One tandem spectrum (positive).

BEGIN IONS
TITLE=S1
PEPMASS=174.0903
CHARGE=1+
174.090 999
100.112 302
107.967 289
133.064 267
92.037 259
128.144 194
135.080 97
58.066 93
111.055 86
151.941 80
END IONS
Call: Fragments with one fitting formula: 100.112 C6H14N+, 58.066 C3H8N+. tR 6.5 min.

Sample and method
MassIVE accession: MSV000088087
